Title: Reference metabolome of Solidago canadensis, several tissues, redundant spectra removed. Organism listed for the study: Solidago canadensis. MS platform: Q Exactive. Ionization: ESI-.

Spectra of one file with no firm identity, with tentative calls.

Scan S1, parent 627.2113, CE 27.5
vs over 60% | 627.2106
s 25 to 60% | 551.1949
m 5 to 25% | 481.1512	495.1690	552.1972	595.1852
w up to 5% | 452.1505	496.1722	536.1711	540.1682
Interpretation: Losses from the precursor: CH4O to 595.1852, C5H8O4 to 495.1690.

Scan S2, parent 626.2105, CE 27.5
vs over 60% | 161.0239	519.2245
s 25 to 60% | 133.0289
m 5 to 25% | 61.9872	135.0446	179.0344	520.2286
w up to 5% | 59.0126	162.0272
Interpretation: No annotation.

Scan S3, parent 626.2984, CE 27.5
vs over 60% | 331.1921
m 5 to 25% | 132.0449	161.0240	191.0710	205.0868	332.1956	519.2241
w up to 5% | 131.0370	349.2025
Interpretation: Ion formula probably C35H40N5O6-.
Peak formulas, by exact mass: m/z 161.0240 C9H5O3-; m/z 191.0710 C11H11O3-; m/z 205.0868 C12H13O3-; m/z 331.1921 C20H27O4-; m/z 349.2025 C20H29O5-

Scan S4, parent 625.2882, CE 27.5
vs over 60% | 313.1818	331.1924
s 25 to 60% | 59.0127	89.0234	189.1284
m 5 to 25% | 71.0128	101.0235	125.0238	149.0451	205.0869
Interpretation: Ion formula probably C32H41N4O9-.
Peak formulas, by exact mass: m/z 125.0238 C6H5O3-; m/z 149.0451 C5H9O5-; m/z 189.1284 C13H17O-; m/z 205.0869 C12H13O3-; m/z 313.1818 C20H25O3-

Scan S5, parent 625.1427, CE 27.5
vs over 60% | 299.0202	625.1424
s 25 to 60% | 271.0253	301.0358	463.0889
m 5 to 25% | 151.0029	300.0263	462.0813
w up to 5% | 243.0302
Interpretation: [M-H]- of C27H30O17; a weak lead is q-Gal-glu, O=c1c(OC2OC(CO)C(O)C(O)C2O)c(-c2ccc(O)c(O)c2)oc2cc(OC3OC(CO)C(O)C(O)C3O)cc(O)c12 or something close to it. Class: Flavonoids.
Peak formulas, by exact mass: m/z 243.0302 C13H7O5-; m/z 301.0358 C15H9O7-; m/z 462.0813 C21H18O12-•; m/z 463.0889 C21H19O12-; m/z 625.1424 precursor
Candidates for C27H30O17 [M-H]-, with the chance of each: q-Gal-glu, O=c1c(OC2OC(CO)C(O)C(O)C2O)c(-c2ccc(O)c(O)c2)oc2cc(OC3OC(CO)C(O)C(O)C3O)cc(O)c12, p=0.65; COC1OC(Oc2cc(O)c3c(=O)c(OC4OC(CO)C(O)C(O)C4O)c(-c4ccc(O)c(O)c4)oc3c2)C(O)C(O)C1O, p=0.04; something else, p=0.31

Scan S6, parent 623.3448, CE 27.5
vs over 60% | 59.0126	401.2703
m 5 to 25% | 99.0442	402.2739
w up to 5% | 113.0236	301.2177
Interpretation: Tentative formulas, best first: C34H47N4O7- (score 0.09, explains 98%).

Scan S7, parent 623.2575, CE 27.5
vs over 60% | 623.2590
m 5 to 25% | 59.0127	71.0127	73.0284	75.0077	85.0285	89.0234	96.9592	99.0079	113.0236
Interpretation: Tentative formulas, best first: C28H39N4O12- (score 0.26, explains 91%).

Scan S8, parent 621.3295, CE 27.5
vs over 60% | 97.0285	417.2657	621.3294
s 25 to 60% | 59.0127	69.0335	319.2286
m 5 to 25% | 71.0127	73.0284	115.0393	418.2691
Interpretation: C33H49O11-; most likely C33H50O11 as [M-H]-. No structure assigned.

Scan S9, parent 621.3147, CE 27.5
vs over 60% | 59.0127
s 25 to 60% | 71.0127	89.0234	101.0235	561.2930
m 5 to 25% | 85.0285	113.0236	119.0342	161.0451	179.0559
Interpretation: Tentative formulas, best first: C30H45N4O10- (score 0.08, explains 91%).

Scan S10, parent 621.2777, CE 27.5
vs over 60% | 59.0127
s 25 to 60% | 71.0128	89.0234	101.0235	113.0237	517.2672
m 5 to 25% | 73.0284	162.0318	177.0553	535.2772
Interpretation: Losses from the precursor: C3H2O3 to 535.2772.

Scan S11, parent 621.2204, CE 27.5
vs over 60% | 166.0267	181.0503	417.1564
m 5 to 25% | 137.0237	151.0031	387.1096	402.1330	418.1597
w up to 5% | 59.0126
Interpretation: Tentative formulas, best first: C31H33N4O10- (score 0.09, explains 89%).

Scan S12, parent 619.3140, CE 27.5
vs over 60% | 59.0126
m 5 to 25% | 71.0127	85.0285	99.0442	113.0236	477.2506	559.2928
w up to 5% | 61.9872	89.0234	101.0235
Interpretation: Ion formula C33H47O11-; adduct and structure open.

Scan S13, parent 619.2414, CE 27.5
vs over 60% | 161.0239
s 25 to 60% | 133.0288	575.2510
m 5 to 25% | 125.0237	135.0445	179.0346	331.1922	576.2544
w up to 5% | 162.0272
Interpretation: Tentative formulas, best first: C32H35N4O9- (score 0.08, explains 89%).

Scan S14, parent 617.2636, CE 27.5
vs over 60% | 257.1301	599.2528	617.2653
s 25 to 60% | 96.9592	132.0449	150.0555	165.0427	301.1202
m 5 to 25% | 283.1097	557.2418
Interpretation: Losses from the precursor: H2O to 599.2528.

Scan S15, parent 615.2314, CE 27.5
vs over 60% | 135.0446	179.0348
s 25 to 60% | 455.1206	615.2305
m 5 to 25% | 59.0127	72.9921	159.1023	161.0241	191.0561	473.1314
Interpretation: Ion formula probably C28H39O15-.
Peak formulas, by exact mass: m/z 135.0446 C8H7O2-; m/z 159.1023 C8H15O3-; m/z 161.0241 C9H5O3-; m/z 179.0348 C9H7O4-; m/z 191.0561 C7H11O6-; m/z 455.1206 C20H23O12-; m/z 473.1314 C20H25O13-; m/z 615.2305 precursor

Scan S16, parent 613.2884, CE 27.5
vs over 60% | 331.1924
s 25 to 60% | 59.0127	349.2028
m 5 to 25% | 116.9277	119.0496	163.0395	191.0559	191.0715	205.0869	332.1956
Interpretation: Ion formula probably C30H45O13-.
Peak formulas, by exact mass: m/z 119.0496 C8H7O-; m/z 163.0395 C9H7O3-; m/z 191.0559 C7H11O6-; m/z 191.0715 C11H11O3-; m/z 205.0869 C12H13O3-; m/z 331.1924 C20H27O4-; m/z 349.2028 C20H29O5-

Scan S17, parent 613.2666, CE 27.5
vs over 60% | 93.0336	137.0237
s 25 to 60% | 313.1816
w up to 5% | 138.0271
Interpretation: Ion formula probably C33H41O11-.

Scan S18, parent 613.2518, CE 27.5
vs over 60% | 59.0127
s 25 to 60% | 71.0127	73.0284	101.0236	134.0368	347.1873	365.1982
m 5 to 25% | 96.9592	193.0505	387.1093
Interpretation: Ion formula probably C29H41O14-.

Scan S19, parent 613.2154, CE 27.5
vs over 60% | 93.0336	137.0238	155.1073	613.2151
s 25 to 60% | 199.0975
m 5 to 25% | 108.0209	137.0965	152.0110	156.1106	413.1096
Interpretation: Fragments with one fitting formula: 108.0209 C4H2N3O-. Tentative formulas, best first: C29H33N4O11- (score 0.08, explains 87%).

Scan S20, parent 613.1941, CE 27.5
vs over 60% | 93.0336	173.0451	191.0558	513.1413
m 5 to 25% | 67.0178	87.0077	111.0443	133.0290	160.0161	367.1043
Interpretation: Tentative formulas, best first: C32H29N4O9- (score 0.10, explains 96%).

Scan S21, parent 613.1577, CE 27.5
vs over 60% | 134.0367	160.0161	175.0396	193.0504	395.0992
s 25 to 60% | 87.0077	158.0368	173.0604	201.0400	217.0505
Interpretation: Tentative formulas, best first: C31H25N4O10- (score 0.10, explains 100%).

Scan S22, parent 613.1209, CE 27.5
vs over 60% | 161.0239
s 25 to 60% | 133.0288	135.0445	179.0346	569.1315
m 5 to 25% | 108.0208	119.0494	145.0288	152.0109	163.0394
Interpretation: Losses from the precursor: CO2 to 569.1315. Fragments with one fitting formula: 108.0208 C4H2N3O-.

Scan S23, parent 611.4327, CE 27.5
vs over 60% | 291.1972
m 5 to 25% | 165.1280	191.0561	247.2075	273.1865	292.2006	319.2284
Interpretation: Ion formula probably C38H59O6-.
Peak formulas, by exact mass: m/z 165.1280 C11H17O-; m/z 191.0561 C7H11O6-; m/z 247.2075 C17H27O-; m/z 273.1865 C18H25O2-; m/z 291.1972 C18H27O3-; m/z 319.2284 C20H31O3-

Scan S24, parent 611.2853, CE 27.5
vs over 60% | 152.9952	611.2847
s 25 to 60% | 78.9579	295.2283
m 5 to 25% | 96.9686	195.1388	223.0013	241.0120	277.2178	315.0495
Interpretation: Probably PI 18:1, C27H49O13P, as [M-H]-.
Peak formulas, by exact mass: m/z 152.9952 C3H6O5P-; m/z 195.1388 C12H19O2-; m/z 223.0013 C6H8O7P-; m/z 241.0120 C6H10O8P-; m/z 277.2178 C18H29O2-; m/z 295.2283 C18H31O3-; m/z 315.0495 C9H16O10P-; m/z 611.2847 precursor

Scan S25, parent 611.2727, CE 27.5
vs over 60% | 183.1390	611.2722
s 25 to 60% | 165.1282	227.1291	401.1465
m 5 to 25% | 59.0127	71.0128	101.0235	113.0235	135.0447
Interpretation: Tentative formulas, best first: C31H39N4O9- (score 0.09, explains 87%).

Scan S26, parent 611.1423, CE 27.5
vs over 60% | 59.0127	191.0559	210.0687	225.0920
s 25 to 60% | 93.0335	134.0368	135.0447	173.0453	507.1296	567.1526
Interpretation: Losses from the precursor: CO2 to 567.1526.

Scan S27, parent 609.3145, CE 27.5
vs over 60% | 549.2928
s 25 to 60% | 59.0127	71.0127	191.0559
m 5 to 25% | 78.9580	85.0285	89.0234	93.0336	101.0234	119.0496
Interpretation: Tentative formulas, best first: C29H45N4O10- (score 0.11, explains 78%).

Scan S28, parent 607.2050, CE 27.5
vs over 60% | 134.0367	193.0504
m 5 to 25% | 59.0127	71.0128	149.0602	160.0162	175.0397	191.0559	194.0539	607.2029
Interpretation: Tentative formulas, best first: C30H31N4O10- (score 0.09, explains 87%).

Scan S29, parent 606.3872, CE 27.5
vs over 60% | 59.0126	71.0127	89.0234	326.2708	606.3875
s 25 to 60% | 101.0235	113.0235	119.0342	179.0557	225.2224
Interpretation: No confident match or formula.

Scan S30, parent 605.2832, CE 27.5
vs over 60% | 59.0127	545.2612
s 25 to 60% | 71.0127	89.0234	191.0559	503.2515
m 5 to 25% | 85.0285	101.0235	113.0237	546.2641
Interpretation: Tentative formulas, best first: C29H41N4O10- (score 0.09, explains 86%).

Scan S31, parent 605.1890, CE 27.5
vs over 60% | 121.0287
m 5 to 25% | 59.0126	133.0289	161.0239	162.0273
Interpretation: Ion formula probably C29H33O14-.

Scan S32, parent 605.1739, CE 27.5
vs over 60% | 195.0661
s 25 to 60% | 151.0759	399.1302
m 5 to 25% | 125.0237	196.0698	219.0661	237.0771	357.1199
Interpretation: Ion formula probably C25H33O17-.
Peak formulas, by exact mass: m/z 151.0759 C9H11O2-; m/z 195.0661 C10H11O4-; m/z 219.0661 C12H11O4-; m/z 237.0771 C12H13O5-; m/z 357.1199 C16H21O9-; m/z 399.1302 C18H23O10-

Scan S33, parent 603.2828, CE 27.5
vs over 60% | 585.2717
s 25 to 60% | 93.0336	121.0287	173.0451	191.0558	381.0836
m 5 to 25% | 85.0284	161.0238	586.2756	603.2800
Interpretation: Tentative formulas, best first: C33H39N4O7- (score 0.28, explains 95%).

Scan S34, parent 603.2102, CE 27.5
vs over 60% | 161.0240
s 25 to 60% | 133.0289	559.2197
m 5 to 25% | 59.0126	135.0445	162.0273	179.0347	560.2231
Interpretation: Tentative formulas, best first: C31H31N4O9- (score 0.09, explains 89%).
